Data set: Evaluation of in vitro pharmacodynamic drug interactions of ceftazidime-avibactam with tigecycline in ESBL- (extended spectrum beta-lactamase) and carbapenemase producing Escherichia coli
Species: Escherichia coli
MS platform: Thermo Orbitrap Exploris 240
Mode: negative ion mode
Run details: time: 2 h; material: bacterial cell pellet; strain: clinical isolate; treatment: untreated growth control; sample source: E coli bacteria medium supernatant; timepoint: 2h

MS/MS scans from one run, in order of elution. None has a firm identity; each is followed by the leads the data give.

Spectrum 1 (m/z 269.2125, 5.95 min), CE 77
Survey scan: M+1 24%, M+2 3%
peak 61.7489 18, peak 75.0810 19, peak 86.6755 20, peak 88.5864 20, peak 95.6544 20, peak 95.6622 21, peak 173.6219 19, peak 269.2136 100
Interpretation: Ion formula C16H29O3-; adduct and structure open. A better scan would help confirm this.

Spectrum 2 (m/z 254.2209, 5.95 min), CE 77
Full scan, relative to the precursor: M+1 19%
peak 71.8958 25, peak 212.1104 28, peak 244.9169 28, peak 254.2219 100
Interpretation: Ion formula C16H29O2-; adduct and structure open. The selected precursor is its M+1 isotope peak.

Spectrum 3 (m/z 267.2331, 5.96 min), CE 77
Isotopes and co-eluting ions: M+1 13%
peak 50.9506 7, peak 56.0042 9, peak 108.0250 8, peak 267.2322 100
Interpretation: Tentative composition C17H31O2-.

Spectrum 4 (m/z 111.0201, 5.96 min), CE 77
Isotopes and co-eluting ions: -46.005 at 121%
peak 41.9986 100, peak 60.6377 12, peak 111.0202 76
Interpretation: Ion formula C4H3N2O2-; adduct and structure open. A better scan would help confirm this.
Peak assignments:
m/z 41.9986 CNO- loss of C3H3NO
m/z 111.0202 precursor

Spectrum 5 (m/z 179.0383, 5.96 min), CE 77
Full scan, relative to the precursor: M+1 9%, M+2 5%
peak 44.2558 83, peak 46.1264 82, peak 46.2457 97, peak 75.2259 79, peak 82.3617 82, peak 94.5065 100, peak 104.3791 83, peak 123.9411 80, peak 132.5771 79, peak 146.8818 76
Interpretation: Tentative composition C6H11O4S-. This ion alone may not settle the call. Much of the strong signal is not assigned to this ion.

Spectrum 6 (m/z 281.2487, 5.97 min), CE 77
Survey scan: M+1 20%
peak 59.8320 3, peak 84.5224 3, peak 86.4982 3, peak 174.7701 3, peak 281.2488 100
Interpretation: Ion formula C18H33O2-; adduct and structure open. A better scan would help confirm this.

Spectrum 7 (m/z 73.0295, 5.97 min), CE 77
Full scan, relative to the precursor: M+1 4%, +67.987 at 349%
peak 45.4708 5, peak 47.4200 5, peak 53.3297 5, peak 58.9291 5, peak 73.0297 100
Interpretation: Ion formula C3H5O2-; adduct and structure open. A better scan would help confirm this.

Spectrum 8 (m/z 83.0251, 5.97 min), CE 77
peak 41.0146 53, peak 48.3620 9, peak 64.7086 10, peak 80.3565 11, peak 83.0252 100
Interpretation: Ion formula C3H3N2O-; adduct and structure open. A better scan would help confirm this.
Possible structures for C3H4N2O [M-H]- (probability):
1,3-Dihydroimidazol-2-one, O=c1[nH]cc[nH]1: 0.26
Cyanoacetamide, N#CCC(N)=O: 0.03
4H-1,3-oxazol-5-imine, N=C1CN=CO1: 0.03
not listed: 0.68

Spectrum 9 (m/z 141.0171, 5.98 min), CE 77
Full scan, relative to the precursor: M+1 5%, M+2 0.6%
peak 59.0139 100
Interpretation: Ion formula C4H6NaO4-; adduct and structure open. This ion alone may not settle the call.
Peak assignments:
m/z 59.0139 C2H3O2- loss of C2H3NaO2

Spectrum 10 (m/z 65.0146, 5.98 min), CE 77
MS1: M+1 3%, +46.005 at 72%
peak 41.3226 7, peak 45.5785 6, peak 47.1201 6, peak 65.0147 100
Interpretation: Ion formula C3HN2-; adduct and structure open. A better scan would help confirm this.

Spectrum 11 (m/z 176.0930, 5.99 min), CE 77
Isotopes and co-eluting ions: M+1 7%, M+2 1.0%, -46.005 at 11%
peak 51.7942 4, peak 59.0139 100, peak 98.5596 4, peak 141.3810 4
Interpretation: Ion formula C7H14NO4-; adduct and structure open. A better scan would help confirm this.
Peak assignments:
m/z 59.0139 C2H3O2-

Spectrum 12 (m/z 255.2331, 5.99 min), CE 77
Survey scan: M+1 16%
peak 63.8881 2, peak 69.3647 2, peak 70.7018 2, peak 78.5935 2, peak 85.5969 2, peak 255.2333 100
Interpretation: Ion formula C16H31O2-; adduct and structure open. A better scan would help confirm this.

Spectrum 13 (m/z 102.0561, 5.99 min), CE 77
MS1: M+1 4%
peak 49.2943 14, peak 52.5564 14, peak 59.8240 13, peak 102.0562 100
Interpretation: Ion formula C4H8NO2-; adduct and structure open. A better scan would help confirm this.

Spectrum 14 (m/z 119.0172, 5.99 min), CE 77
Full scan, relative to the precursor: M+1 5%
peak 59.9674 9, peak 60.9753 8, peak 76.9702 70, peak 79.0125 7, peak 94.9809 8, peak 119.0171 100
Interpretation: Tentative composition C4H7O2S-.
Peak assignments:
m/z 60.9753 CHOS- loss of C3H6O
m/z 76.9702 CHO2S- loss of C3H6
m/z 119.0171 precursor

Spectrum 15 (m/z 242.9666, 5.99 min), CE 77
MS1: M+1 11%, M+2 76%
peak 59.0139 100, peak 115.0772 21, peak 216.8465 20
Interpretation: C9H8BrO3-; most likely C9H9BrO3 as [M-H]-. No structure assigned. A better scan would help confirm this.
Peak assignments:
m/z 59.0139 C2H3O2-
Possible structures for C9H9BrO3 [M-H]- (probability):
(3-bromo-4-hydroxyphenyl)methyl acetate, CC(=O)OCc1ccc(O)c(Br)c1: 0.15
(3-bromo-2-hydroxyphenyl)methyl acetate, CC(=O)OCc1cccc(Br)c1O: 0.03
not listed: 0.82

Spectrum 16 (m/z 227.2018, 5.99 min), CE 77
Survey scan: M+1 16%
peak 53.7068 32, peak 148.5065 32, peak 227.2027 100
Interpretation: Ion formula C14H27O2-; adduct and structure open. A better scan would help confirm this.

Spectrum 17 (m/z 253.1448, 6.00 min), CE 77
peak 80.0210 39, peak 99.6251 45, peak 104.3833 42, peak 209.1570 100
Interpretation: Ion formula C14H21O4-; adduct and structure open. A better scan would help confirm this. The spectrum may be mixed.

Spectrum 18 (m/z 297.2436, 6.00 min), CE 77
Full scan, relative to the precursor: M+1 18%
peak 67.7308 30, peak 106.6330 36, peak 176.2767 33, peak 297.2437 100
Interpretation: Ion formula C18H33O3-; adduct and structure open. A better scan would help confirm this.

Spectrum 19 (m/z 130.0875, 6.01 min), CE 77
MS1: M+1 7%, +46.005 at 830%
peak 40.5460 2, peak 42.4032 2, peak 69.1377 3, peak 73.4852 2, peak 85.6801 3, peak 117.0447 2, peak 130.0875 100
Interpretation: Ion formula C6H12NO2-; adduct and structure open. A better scan would help confirm this.

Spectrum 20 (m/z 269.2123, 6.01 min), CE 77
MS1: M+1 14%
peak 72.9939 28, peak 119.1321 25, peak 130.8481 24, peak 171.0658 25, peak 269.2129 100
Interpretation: Ion formula C16H29O3-; adduct and structure open.

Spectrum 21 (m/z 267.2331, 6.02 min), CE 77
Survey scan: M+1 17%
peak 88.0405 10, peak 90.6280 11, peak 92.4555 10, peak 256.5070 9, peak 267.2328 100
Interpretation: Tentative composition C17H31O2-. A better scan would help confirm this.

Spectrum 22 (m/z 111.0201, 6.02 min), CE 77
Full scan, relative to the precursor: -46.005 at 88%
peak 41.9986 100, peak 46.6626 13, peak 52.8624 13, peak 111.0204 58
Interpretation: Ion formula C4H3N2O2-; adduct and structure open. A better scan would help confirm this.
Peak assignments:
m/z 41.9986 CNO- loss of C3H3NO
m/z 111.0204 precursor

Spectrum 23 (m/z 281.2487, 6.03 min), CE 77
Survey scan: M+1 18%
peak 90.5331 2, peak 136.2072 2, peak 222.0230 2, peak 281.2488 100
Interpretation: Ion formula C18H33O2-; adduct and structure open. A better scan would help confirm this.

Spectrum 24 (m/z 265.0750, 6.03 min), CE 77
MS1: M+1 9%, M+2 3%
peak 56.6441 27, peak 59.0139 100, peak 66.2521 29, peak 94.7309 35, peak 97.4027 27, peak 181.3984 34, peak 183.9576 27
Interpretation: Tentative composition C10H17O6S-. Much of the strong signal is not assigned to this ion.

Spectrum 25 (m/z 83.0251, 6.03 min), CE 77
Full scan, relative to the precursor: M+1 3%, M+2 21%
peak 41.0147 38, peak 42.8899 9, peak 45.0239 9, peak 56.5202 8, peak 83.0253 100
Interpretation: Ion formula C3H3N2O-; adduct and structure open.
Possible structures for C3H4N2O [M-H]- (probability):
1,3-Dihydroimidazol-2-one, O=c1[nH]cc[nH]1: 0.10
Cyanoacetamide, N#CCC(N)=O: 0.07
4H-1,3-oxazol-5-imine, N=C1CN=CO1: 0.05
3-iminoazetidin-2-one, N=C1CNC1=O: 0.03
not listed: 0.75
